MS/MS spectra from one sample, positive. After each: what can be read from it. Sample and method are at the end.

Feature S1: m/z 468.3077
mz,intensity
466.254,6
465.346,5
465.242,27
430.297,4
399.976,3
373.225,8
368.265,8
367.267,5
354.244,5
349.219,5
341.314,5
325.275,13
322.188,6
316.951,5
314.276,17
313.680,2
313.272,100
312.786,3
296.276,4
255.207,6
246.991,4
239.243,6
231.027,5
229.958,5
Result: Best ion formula, uncertain: C22H47NO7P+. This scan alone may not settle the call. Eluted at 6.6 min.

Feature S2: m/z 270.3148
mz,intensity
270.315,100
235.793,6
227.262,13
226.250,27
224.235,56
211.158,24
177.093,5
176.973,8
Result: Best ion formula, uncertain: C18H40N+. Eluted at 6.3 min.

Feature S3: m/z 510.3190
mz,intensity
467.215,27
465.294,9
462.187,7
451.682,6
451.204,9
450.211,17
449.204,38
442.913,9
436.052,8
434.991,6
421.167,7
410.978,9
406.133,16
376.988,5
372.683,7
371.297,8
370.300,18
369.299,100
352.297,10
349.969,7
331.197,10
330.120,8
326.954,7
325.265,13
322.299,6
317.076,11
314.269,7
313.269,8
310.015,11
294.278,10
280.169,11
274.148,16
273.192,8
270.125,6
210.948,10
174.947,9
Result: Tentatively the lipid PE 19:0 (C24H48NO8P, [M+H]+). (p = 0.58). Eluted at 6.4 min.
Peaks:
- 270.125 = C13H21NO3P+
- 280.169 = C19H22NO+
- 294.278 = C19H36NO+
- 314.269 = C18H36NO3+
- 352.297 = C18H43NO3P+
- 369.299 = C22H41O4+

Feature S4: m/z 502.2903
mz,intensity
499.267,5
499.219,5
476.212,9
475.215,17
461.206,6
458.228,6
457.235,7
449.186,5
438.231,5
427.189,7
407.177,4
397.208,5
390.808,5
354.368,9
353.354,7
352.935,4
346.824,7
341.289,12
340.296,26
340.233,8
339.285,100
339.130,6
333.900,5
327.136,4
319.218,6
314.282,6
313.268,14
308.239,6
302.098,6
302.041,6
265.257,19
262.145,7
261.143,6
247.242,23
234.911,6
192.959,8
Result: Likely the lipid LPE 18:1 (C23H46NO7P, [M+Na]+). (p = 0.75). Eluted at 6.6 min.
Peaks:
- 247.242 = C18H31+
- 314.282 = C20H37NNa+
- 339.285 = C19H40NaO3+
- 458.228 = C20H38NNaO7P+ (loss of C3H8)

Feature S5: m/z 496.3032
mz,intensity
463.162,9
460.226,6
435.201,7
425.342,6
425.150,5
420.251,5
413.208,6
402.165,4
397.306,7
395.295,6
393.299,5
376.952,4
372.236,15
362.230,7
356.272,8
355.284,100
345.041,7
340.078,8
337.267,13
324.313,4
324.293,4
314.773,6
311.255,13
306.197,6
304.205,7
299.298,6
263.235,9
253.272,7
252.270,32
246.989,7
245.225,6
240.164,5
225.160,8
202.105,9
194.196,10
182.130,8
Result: Best ion formula, uncertain: C23H47NO8P+. (p = 0.84). Eluted at 6.2 min.
Peaks:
- 225.160 = C10H26O3P+
- 245.225 = C18H29+
- 355.284 = C21H39O4+
- 362.230 = C21H32NO4+
- 397.306 = C20H46O5P+ (loss of C3HNO3)
- 420.251 = C20H39NO6P+ (loss of C3H8O2)

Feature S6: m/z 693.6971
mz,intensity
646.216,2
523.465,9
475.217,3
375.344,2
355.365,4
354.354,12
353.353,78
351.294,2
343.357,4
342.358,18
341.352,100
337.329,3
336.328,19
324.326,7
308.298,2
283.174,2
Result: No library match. Candidate ion formulas, none certain: C43H89N4O2+ (41% of fragment height). Eluted at 6.7 min.

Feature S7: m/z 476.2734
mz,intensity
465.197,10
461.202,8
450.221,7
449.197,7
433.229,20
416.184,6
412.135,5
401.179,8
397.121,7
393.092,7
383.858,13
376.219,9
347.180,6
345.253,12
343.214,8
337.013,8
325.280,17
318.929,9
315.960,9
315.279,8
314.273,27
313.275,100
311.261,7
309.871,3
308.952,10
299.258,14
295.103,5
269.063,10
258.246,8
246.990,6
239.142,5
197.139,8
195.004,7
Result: Tentatively the lipid LPE 16:0 (C21H44NO7P, [M+Na]+). This scan alone may not settle the call. (p = 0.70). Eluted at 6.4 min.
Peaks:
- 239.142 = C17H19O+
- 299.258 = C18H35O3+
- 313.275 = C19H37O3+
- 345.253 = C17H39NaO3P+

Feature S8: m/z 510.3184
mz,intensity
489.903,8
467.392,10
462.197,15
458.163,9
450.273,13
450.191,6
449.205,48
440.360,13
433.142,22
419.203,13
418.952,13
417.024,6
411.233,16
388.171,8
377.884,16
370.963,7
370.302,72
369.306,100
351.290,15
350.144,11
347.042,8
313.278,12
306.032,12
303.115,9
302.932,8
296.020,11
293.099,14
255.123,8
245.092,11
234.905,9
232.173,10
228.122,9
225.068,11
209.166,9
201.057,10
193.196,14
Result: The ion is C24H49NO8P+. Eluted at 6.4 min.

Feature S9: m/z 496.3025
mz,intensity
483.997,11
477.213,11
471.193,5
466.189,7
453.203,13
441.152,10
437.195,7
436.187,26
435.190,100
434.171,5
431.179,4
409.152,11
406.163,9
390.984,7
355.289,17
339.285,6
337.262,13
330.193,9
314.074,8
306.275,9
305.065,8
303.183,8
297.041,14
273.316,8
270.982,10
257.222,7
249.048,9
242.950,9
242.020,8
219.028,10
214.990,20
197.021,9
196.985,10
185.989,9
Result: Best ion formula, uncertain: C23H47NO8P+. This scan alone may not settle the call. Much of the strong signal is not assigned to this ion. Eluted at 6.1 min.

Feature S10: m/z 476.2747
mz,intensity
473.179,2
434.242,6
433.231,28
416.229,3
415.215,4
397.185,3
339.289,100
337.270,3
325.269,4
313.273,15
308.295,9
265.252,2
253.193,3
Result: The ion is C21H44NNaO7P+. This scan alone may not settle the call. Eluted at 6.5 min.

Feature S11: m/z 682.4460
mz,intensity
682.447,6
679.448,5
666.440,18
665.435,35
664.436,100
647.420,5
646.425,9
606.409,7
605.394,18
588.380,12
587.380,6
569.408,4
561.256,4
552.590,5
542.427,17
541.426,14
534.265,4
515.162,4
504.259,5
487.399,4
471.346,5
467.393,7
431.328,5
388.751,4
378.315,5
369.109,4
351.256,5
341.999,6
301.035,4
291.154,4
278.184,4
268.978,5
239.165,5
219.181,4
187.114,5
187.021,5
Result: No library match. Formula: undetermined. Mass differences fit H2O to 664.436, C2H8NO4P to 541.426. Eluted at 6.3 min.

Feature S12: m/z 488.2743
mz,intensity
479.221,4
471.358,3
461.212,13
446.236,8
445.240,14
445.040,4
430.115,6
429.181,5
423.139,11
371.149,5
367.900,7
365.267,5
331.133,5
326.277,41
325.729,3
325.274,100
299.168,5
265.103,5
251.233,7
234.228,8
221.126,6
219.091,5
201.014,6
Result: Likely the lipid LPE 17:1 (C22H44NO7P, [M+Na]+). (p = 0.84). Eluted at 6.3 min.
Peaks:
- 325.274 = C20H37O3+
- 365.267 = C20H38NaO4+

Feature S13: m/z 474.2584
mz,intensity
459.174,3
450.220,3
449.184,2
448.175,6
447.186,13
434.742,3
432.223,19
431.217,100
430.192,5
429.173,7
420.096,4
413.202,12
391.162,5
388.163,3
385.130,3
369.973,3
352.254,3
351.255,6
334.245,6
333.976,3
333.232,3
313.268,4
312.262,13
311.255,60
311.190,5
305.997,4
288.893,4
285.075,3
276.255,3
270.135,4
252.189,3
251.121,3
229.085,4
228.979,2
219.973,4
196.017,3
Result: C21H42NNaO7P+; most likely C21H42NO7P as [M+Na]+. No structure assigned. Likely class: Glycerophospholipids. (p = 0.93). Eluted at 6.1 min.
Peaks:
- 229.085 = C14H13O3+
- 311.255 = C17H36NaO3+
- 431.217 = C19H37NaO7P+ (loss of C2H5N)

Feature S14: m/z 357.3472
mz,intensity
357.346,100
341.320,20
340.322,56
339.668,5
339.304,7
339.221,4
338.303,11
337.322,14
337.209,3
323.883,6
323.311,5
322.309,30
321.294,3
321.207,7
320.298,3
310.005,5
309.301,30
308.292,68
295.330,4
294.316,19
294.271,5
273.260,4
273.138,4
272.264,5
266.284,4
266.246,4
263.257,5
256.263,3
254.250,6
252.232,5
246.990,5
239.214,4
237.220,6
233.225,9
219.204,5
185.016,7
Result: Best ion formula, uncertain: C21H45N2O2+. (p = 0.62). Eluted at 6.3 min.
Peaks:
- 256.263 = C16H34NO+
- 266.284 = C18H36N+ (loss of C3H9NO2)
- 294.316 = C20H40N+ (loss of CH5NO2)
- 322.309 = C21H40NO+ (loss of H2O + NH3)
- 340.322 = C21H42NO2+ (loss of NH3)
- 357.346 = C21H45N2O2+ precursor

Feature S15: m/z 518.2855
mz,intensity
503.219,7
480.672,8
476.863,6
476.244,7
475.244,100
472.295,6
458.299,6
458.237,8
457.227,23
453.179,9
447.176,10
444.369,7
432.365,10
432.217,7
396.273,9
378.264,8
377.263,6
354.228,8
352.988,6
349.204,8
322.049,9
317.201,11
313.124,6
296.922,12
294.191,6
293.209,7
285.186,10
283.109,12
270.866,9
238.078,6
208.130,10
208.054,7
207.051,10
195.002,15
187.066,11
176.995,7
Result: C23H46NNaO8P+; most likely C23H46NO8P as [M+Na]+. No structure assigned. (p = 0.80). Eluted at 6.2 min.
Peaks:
- 195.002 = C3H9NaO6P+
- 208.130 = C10H19NNaO2+
- 293.209 = C16H30NaO3+
- 354.228 = C19H32NO5+
- 378.264 = C22H36NO4+
- 475.244 = C21H41NaO8P+ (loss of C2H5N)

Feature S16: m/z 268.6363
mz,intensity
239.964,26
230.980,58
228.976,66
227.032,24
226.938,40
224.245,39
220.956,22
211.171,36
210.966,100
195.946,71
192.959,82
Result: Reads as inorganic or metal-containing ion. (p = 0.65). Eluted at 6.7 min.

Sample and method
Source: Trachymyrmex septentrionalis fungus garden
Acquired on: maXis
Extract: dichloromethane/methanol
Method: C18 reversed phase, ESI, maXis Q-TOF
Material: fungus garden
Data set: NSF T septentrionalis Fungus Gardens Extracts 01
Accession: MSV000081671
